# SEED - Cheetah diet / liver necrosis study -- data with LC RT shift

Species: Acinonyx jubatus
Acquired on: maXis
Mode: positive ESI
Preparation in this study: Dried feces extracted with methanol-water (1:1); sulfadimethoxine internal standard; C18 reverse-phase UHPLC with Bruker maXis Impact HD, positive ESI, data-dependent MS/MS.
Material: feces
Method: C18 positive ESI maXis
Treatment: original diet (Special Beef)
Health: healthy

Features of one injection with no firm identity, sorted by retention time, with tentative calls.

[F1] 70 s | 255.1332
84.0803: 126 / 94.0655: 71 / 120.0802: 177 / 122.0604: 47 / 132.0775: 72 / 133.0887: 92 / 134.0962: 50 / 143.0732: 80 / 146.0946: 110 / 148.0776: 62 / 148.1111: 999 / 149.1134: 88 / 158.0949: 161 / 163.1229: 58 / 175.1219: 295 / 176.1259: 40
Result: C12H19N2O4+; most likely C12H18N2O4 as [M+H]+. No structure assigned.
Ranked candidates for C12H18N2O4 [M+H]+: pyrraline, NC(CCCCn1c(C=O)ccc1CO)C(=O)O, p=0.30; not listed, p=0.70
Fragment ions: 175.1219 = C11H15N2+ (CH4O4 lost); 163.1229 = C10H15N2+ (C2H4O4 lost); 158.0949 = C11H12N+ (CH7NO4 lost); 148.1111 = C10H14N+; 134.0962 = C9H12N+; 122.0604 = C7H8NO+; 120.0802 = C8H10N+; 94.0655 = C6H8N+; 84.0803 = C5H10N+

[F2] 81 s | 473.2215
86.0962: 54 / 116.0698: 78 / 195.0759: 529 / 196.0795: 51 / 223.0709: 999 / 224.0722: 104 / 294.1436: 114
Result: Fragments with one fitting formula: 116.0698 C5H10NO2+, 86.0962 C5H12N+.

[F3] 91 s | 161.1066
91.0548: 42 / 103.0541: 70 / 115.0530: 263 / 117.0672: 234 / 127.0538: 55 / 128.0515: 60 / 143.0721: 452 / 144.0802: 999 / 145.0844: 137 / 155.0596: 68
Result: Likely Tryptamine, NCCc1c[nH]c2ccccc12 (C10H12N2, [M+H]+). Likely class: Indoles and derivatives.
Ranked candidates for C10H12N2 [M+H]+: Tryptamine, NCCc1c[nH]c2ccccc12, p=0.83; not listed, p=0.17
Fragment ions: 144.0802 = C10H10N+ (NH3 lost); 143.0721 = C10H9N+•; 115.0530 = C9H7+ (CH6N2 lost); 103.0541 = C8H7+ (C2H6N2 lost); 91.0548 = C7H7+ (C3H6N2 lost)

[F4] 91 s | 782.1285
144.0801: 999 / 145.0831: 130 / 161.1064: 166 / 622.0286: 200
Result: Fragments with one fitting formula: 161.1064 C10H13N2+, 144.0801 C10H10N+.

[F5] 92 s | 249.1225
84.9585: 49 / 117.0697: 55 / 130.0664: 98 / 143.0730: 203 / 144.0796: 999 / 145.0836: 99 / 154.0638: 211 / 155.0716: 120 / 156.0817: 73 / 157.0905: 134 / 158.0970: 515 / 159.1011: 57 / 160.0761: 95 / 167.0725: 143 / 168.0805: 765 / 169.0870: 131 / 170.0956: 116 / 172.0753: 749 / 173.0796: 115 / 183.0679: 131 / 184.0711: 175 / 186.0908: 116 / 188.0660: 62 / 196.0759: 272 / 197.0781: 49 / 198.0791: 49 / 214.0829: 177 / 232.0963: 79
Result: C13H17N2O3+; most likely C13H16N2O3 as [M+H]+. No structure assigned.
Ranked candidates for C13H16N2O3 [M+H]+: 2-amino-3-[2-(2-hydroxyethyl)-1H-indol-3-yl]propanoic acid, NC(Cc1c(CCO)[nH]c2ccccc12)C(=O)O, p=0.26; NC(CC12COCC1Nc1ccccc12)C(=O)O, p=0.06; NC(CC12CCOC1Nc1ccccc12)C(=O)O, p=0.04; NC(CC12OCCC1Nc1ccccc12)C(=O)O, p=0.04; not listed, p=0.60
Fragment ions: 232.0963 = C13H14NO3+ (NH3 lost); 186.0908 = C12H12NO+ (CH5NO2 lost); 183.0679 = C12H9NO+•; 172.0753 = C11H10NO+ (C2H7NO2 lost); 170.0956 = C12H12N+ (CH5NO3 lost); 169.0870 = C12H11N+•; 168.0805 = C12H10N+ (CH7NO3 lost); 167.0725 = C12H9N+•; 160.0761 = C10H10NO+ (C3H7NO2 lost); 155.0716 = C11H9N+•; 154.0638 = C11H8N+ (C2H9NO3 lost); 144.0796 = C10H10N+; 143.0730 = C10H9N+•; 117.0697 = C9H9+

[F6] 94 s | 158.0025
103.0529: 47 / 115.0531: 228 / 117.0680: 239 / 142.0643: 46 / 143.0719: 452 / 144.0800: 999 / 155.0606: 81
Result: No confident match or formula.

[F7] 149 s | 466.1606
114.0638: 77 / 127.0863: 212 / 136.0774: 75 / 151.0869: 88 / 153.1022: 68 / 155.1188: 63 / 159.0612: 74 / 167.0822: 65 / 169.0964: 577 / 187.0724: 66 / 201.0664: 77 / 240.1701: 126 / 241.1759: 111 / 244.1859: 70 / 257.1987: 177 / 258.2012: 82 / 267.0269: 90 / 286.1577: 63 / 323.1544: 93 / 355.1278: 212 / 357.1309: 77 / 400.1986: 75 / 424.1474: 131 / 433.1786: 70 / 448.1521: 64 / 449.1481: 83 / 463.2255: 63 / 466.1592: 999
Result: Precursor loses C2H2O to 424.1474. Fragments with one fitting formula: 169.0964 C8H13N2O2+, 153.1022 C8H13N2O+, 127.0863 C6H11N2O+.

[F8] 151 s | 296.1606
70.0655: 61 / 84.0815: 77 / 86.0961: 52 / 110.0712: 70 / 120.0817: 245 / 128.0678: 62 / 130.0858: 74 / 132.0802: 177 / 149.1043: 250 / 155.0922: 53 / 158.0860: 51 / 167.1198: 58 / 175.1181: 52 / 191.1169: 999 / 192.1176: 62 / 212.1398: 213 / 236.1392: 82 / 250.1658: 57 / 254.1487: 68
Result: Best ion formula, uncertain: C14H22N3O4+. This ion alone may not settle the call.
Fragment ions: 254.1487 = C12H20N3O3+ (C2H2O lost); 236.1392 = C12H18N3O2+ (C2H4O2 lost); 191.1169 = C11H15N2O+; 132.0802 = C9H10N+; 130.0858 = C6H12NO2+; 110.0712 = C5H8N3+; 86.0961 = C5H12N+; 70.0655 = C4H8N+

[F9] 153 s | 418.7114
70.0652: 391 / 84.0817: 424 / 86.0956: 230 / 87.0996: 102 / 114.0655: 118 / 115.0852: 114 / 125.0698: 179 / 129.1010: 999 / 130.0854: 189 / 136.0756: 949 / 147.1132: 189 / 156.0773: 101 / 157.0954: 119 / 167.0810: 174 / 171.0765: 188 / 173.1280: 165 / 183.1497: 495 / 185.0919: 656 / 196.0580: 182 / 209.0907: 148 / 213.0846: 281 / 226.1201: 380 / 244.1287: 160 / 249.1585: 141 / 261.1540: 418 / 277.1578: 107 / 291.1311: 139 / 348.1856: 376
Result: Fragments with one fitting formula: 173.1280 C8H17N2O2+, 167.0810 C8H11N2O2+, 136.0756 C8H10NO+, 114.0655 C4H8N3O+, 86.0956 C5H12N+, 70.0652 C4H8N+. Possible markers: 136.0756 (tyrosine immonium), 86.0956 (leucine or isoleucine immonium), 70.0652 (proline immonium).

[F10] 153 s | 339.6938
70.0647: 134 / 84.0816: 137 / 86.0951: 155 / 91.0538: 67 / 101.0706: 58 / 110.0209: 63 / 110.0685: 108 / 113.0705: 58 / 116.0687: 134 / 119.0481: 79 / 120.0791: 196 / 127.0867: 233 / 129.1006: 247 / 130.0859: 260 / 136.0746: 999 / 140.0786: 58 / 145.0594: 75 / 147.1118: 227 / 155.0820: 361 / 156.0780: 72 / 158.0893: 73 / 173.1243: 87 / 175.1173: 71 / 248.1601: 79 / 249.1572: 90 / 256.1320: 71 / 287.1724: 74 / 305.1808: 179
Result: Fragments with one fitting formula: 130.0859 C6H12NO2+, 127.0867 C6H11N2O+, 113.0705 C5H9N2O+, 101.0706 C4H9N2O+, 91.0538 C7H7+, 70.0647 C4H8N+.

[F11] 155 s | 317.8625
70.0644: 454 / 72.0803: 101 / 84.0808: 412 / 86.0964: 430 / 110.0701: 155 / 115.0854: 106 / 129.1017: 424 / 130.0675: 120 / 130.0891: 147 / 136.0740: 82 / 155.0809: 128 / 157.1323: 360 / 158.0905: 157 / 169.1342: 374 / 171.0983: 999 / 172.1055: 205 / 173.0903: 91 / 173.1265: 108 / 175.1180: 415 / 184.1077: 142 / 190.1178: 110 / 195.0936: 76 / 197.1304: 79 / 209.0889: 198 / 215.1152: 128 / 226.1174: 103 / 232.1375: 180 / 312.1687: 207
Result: Fragments with one fitting formula: 86.0964 C5H12N+, 84.0808 C5H10N+, 72.0803 C4H10N+, 70.0644 C4H8N+. Possible markers: 86.0964 (leucine or isoleucine immonium), 84.0808 (lysine or pipecolate immonium), 70.0644 (proline immonium).

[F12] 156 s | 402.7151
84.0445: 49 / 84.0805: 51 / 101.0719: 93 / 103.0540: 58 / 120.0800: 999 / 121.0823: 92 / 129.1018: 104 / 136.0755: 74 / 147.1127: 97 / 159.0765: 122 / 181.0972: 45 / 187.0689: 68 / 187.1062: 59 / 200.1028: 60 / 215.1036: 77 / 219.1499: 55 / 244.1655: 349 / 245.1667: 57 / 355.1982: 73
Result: Fragments with one fitting formula: 147.1127 C6H15N2O2+, 136.0755 C8H10NO+, 129.1018 C6H13N2O+, 120.0800 C8H10N+, 103.0540 C8H7+, 84.0805 C5H10N+. Possible markers: 120.0800 (phenylalanine immonium).

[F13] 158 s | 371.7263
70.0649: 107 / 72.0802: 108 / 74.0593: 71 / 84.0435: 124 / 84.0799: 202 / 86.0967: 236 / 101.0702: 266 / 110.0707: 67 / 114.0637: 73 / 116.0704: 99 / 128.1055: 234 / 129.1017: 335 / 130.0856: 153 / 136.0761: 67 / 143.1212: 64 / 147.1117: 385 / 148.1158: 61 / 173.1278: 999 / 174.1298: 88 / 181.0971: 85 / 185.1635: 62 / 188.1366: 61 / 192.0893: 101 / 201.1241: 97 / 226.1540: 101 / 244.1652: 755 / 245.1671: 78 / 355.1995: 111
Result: Fragments with one fitting formula: 147.1117 C6H15N2O2+, 130.0856 C6H12NO2+, 129.1017 C6H13N2O+, 116.0704 C5H10NO2+, 110.0707 C5H8N3+, 101.0702 C4H9N2O+, 86.0967 C5H12N+, 84.0799 C5H10N+, 84.0435 C4H6NO+, 74.0593 C3H8NO+, 72.0802 C4H10N+, 70.0649 C4H8N+. Possible markers: 86.0967 (leucine or isoleucine immonium), 84.0799 (lysine or pipecolate immonium).

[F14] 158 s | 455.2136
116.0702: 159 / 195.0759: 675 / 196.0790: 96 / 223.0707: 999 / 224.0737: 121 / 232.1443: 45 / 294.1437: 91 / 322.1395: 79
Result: Tentative formulas, best first: C20H31N4O8+, score 0.10. Fragments with one fitting formula: 116.0702 C5H10NO2+.

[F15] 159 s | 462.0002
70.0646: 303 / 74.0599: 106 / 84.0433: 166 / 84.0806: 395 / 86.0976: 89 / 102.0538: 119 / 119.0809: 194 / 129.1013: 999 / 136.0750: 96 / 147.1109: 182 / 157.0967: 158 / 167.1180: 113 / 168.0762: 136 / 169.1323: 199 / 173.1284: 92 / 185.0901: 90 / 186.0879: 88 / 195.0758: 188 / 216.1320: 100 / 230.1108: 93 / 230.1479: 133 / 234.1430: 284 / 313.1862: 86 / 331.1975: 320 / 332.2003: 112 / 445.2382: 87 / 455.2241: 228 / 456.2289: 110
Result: Fragments with one fitting formula: 168.0762 C7H10N3O2+, 167.1180 C9H15N2O+, 157.0967 C7H13N2O2+, 136.0750 C8H10NO+, 119.0809 C4H11N2O2+, 84.0806 C5H10N+, 74.0599 C3H8NO+, 70.0646 C4H8N+. Possible markers: 84.0806 (lysine or pipecolate immonium), 70.0646 (proline immonium).

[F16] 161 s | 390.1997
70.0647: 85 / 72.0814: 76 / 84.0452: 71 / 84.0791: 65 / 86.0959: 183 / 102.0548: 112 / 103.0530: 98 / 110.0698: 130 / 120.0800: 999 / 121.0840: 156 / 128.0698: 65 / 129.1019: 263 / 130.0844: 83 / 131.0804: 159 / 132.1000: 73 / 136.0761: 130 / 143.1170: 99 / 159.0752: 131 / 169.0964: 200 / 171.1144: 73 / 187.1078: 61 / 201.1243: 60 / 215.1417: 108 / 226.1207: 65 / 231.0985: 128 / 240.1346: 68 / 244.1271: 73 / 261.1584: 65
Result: Fragments with one fitting formula: 169.0964 C8H13N2O2+, 159.0752 C6H11N2O3+, 131.0804 C5H11N2O2+, 129.1019 C6H13N2O+, 120.0800 C8H10N+, 102.0548 C4H8NO2+, 86.0959 C5H12N+, 70.0647 C4H8N+. Possible markers: 120.0800 (phenylalanine immonium), 86.0959 (leucine or isoleucine immonium).

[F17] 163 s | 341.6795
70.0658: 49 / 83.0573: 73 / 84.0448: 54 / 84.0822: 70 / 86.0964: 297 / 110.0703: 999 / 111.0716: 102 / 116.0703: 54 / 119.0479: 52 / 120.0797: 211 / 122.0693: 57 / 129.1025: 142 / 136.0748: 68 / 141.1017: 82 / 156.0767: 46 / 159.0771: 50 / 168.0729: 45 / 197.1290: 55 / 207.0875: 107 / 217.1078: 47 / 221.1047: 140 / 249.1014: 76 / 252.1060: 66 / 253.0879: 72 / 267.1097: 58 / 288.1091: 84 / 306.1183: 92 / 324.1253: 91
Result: Fragments with one fitting formula: 141.1017 C7H13N2O+, 120.0797 C8H10N+, 116.0703 C5H10NO2+, 110.0703 C5H8N3+, 86.0964 C5H12N+, 84.0448 C4H6NO+. Possible markers: 120.0797 (phenylalanine immonium), 110.0703 (histidine immonium), 86.0964 (leucine or isoleucine immonium).

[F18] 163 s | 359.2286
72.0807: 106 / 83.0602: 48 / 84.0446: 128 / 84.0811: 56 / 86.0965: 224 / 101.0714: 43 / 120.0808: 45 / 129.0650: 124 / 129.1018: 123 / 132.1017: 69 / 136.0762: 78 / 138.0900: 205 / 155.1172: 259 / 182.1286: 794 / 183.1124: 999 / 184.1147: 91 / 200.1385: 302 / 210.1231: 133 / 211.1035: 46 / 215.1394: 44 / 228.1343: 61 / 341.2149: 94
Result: Tentatively Gln-Val-Leu, CC(C)CC(NC(=O)C(NC(=O)C(N)CCC(N)=O)C(C)C)C(=O)O or a related isomer (C16H30N4O5, [M+H]+).
Ranked candidates for C16H30N4O5 [M+H]+: Gln-Val-Leu, CC(C)CC(NC(=O)C(NC(=O)C(N)CCC(N)=O)C(C)C)C(=O)O, p=0.37; Gln-Val-Ile, CCC(C)C(NC(=O)C(NC(=O)C(N)CCC(N)=O)C(C)C)C(=O)O, p=0.11; not listed, p=0.52
Fragment ions: 211.1035 = C5H15N4O5+; 210.1231 = C10H16N3O2+; 200.1385 = C9H18N3O2+; 183.1124 = C9H15N2O2+; 182.1286 = C9H16N3O+; 155.1172 = C8H15N2O+; 138.0900 = C8H12NO+; 136.0762 = C8H10NO+; 132.1017 = C6H14NO2+; 129.1018 = C6H13N2O+; 129.0650 = C5H9N2O2+; 120.0808 = C8H10N+; 101.0714 = C4H9N2O+; 86.0965 = C5H12N+; 84.0811 = C5H10N+; 84.0446 = C4H6NO+; 83.0602 = C4H7N2+; 72.0807 = C4H10N+

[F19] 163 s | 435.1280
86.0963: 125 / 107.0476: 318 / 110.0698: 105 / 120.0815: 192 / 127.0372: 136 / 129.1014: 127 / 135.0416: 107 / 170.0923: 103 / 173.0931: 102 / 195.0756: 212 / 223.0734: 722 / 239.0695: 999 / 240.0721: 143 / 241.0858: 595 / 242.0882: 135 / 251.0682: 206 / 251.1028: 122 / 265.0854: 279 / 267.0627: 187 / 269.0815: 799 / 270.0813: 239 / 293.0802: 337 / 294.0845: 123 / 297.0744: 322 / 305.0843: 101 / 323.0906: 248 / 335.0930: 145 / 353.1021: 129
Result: Fragments with one fitting formula: 86.0963 C5H12N+.
